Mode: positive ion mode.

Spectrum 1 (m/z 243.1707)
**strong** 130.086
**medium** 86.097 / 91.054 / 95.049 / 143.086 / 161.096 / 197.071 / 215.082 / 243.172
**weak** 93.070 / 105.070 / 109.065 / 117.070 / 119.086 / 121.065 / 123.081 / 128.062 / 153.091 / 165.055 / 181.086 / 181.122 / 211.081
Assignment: C12H23N2O3+; most likely C12H22N2O3 as [M+H]+. No structure assigned. Class: Carboxylic acids and derivatives. A better scan would help confirm this. (p = 0.91). Retention time: 3.8 min.
Fragment ions: 243.172 C12H23N2O3+ precursor | 181.122 C11H17O2+ (loss of CH6N2O) | 161.096 C11H13O+ (loss of CH10N2O2) | 153.091 C9H13O2+ (loss of C3H10N2O) | 143.086 C11H11+ | 130.086 C6H12NO2+ | 123.081 C8H11O+ | 121.065 C8H9O+ | 119.086 C9H11+ | 117.070 C9H9+ | 109.065 C7H9O+ | 105.070 C8H9+ | 95.049 C6H7O+ | 91.054 C7H7+ | 86.097 C5H12N+

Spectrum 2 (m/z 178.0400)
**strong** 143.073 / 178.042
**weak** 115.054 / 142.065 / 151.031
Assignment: C10H9ClN+; most likely C10H8ClN as [M+H]+. No structure assigned. (p = 0.78). Retention time: 3.8 min.
Structure candidates for C10H8ClN [M+H]+, most likely first: 5-chloro-3-ethenyl-1H-indole, C=Cc1c[nH]c2ccc(Cl)cc12 12% | 4-chloro-2-phenyl-1H-pyrrole, Clc1c[nH]c(-c2ccccc2)c1 11% | not listed 77%
Fragment ions: 178.042 C10H9ClN+ precursor | 143.073 C10H9N+•

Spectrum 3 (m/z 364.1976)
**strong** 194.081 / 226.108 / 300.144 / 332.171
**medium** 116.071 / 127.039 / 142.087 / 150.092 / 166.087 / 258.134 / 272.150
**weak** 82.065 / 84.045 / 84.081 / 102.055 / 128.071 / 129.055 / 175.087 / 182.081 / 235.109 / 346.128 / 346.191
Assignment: Neutral losses: CH4O to 332.171. Fragments with one fitting formula: 150.092 C9H12NO+, 142.087 C7H12NO2+, 127.039 C6H7O3+, 116.071 C5H10NO2+, 84.045 C4H6NO+. Tentative formulas, best first: C16H30NO8+ 0.30. Retention time: 3.8 min.

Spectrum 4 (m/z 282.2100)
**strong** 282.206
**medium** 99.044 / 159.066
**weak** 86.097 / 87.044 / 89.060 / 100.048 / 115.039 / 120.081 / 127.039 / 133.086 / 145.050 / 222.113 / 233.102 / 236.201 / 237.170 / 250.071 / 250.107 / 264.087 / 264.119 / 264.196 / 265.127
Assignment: Unknown. Retention time: 3.8 min.

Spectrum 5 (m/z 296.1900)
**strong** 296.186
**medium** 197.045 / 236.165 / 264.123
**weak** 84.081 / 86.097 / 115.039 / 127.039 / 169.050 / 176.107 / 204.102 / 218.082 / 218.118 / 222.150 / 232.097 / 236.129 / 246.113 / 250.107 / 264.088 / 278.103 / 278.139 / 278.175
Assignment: Fragments with one fitting formula: 86.097 C5H12N+, 84.081 C5H10N+. Commonly read as 84.081 (lysine or pipecolate immonium), though other structures fit. Retention time: 3.8 min.

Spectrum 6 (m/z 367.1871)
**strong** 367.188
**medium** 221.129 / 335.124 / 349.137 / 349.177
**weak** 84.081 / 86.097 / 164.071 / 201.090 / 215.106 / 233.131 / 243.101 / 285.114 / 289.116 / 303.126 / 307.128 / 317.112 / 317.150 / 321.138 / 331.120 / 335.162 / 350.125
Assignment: Tentative composition C18H27N2O6+. A better scan would help confirm this. Retention time: 3.8 min.

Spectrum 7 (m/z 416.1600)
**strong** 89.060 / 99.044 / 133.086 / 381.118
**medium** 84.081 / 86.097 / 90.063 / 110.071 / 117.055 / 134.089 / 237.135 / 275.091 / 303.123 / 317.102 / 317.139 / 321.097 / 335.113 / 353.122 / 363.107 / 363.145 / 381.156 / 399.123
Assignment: Fragments with one fitting formula: 133.086 C6H13O3+, 117.055 C5H9O3+, 110.071 C5H8N3+, 99.044 C5H7O2+, 89.060 C4H9O2+, 86.097 C5H12N+, 84.081 C5H10N+. Commonly read as 133.086 (polyethylene glycol unit), 110.071 (histidine immonium), 89.060 (polyethylene glycol unit), though other structures fit. Retention time: 3.8 min.

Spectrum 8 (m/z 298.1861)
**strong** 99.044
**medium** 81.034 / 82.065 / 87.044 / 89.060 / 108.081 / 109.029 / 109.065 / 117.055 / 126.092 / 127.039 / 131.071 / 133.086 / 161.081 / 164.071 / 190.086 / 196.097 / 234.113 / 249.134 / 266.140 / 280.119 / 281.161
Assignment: Tentative composition C12H28NO7+. (p = 0.52). Retention time: 3.8 min.
Fragment ions: 249.134 C11H21O6+ (loss of CH7NO) | 196.097 C10H14NO3+ | 161.081 C7H13O4+ | 133.086 C6H13O3+ | 131.071 C6H11O3+ | 127.039 C6H7O3+ | 117.055 C5H9O3+ | 109.065 C7H9O+ | 109.029 C6H5O2+ | 99.044 C5H7O2+ | 89.060 C4H9O2+ | 87.044 C4H7O2+ | 81.034 C5H5O+

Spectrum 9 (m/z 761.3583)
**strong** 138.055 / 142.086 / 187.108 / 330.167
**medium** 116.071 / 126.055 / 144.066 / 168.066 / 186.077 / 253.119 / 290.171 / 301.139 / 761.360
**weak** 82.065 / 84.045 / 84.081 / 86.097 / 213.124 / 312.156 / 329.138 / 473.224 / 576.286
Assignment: Tentative composition C32H53N6O15+. (p = 0.75). Retention time: 3.9 min.
Fragment ions: 761.360 C32H53N6O15+ precursor | 330.167 C14H24N3O6+ | 301.139 C13H21N2O6+ | 290.171 C12H24N3O5+ | 213.124 C10H17N2O3+ | 187.108 C8H15N2O3+ | 186.077 C8H12NO4+ | 168.066 C8H10NO3+ | 144.066 C6H10NO3+ | 142.086 C7H12NO2+ | 138.055 C7H8NO2+ | 126.055 C6H8NO2+ | 116.071 C5H10NO2+ | 86.097 C5H12N+ | 84.081 C5H10N+

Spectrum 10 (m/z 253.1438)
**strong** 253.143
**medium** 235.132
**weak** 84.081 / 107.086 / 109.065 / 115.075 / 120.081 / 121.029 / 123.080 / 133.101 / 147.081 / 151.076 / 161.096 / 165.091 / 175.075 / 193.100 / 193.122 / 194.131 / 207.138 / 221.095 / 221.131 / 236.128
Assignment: Neutral losses: H2O to 235.132, CH2O2 to 207.138, C2H4O2 to 193.122, C6H10O4 to 107.086. Fragments with one fitting formula: 165.091 C10H13O2+, 151.076 C9H11O2+, 133.101 C10H13+, 123.080 C8H11O+, 120.081 C8H10N+, 115.075 C6H11O2+, 109.065 C7H9O+, 107.086 C8H11+, 84.081 C5H10N+. Retention time: 3.9 min.

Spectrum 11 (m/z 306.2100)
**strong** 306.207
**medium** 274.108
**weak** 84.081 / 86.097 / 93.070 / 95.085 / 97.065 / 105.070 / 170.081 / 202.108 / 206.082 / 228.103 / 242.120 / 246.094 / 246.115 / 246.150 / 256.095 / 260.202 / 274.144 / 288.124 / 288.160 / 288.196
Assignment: Fragments with one fitting formula: 105.070 C8H9+, 97.065 C6H9O+, 95.085 C7H11+, 93.070 C7H9+, 86.097 C5H12N+, 84.081 C5H10N+. Commonly read as 86.097 (leucine or isoleucine immonium), 84.081 (lysine or pipecolate immonium), though other structures fit. Retention time: 3.9 min.

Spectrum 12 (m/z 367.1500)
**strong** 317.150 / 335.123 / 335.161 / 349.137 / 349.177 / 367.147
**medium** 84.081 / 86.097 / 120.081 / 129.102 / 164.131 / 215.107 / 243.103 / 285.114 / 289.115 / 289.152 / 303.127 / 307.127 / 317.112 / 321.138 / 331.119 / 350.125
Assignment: Tentative composition C17H23N2O7+. A better scan would help confirm this. Retention time: 3.9 min.

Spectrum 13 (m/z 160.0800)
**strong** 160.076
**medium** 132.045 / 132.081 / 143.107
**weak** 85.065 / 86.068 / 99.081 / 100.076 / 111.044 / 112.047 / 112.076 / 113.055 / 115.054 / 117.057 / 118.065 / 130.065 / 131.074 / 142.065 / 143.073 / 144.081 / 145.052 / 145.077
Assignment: Fragments with one fitting formula: 100.076 C5H10NO+, 99.081 C6H11O+, 85.065 C5H9O+. Retention time: 3.9 min.

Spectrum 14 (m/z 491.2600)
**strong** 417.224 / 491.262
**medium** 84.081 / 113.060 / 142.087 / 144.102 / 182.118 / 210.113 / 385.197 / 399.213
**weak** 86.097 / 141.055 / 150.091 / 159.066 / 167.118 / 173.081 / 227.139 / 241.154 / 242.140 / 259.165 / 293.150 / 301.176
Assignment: Fragments with one fitting formula: 173.081 C8H13O4+, 167.118 C9H15N2O+, 159.066 C7H11O4+, 150.091 C9H12NO+, 144.102 C7H14NO2+, 142.087 C7H12NO2+, 141.055 C7H9O3+, 113.060 C6H9O2+, 86.097 C5H12N+, 84.081 C5H10N+. Commonly read as 84.081 (lysine or pipecolate immonium), though other structures fit. Tentative formulas, best first: C22H39N2O10+ 0.23. Retention time: 3.9 min.

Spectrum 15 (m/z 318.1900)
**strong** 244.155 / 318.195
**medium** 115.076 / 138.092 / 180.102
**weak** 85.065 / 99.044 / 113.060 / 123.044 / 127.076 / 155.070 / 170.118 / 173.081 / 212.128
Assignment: Fragments with one fitting formula: 138.092 C8H12NO+, 127.076 C7H11O2+, 115.076 C6H11O2+, 99.044 C5H7O2+. Retention time: 4.0 min.

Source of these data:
Source given for the study: environmental samples
Mass spectrometer: Q Exactive
Sample: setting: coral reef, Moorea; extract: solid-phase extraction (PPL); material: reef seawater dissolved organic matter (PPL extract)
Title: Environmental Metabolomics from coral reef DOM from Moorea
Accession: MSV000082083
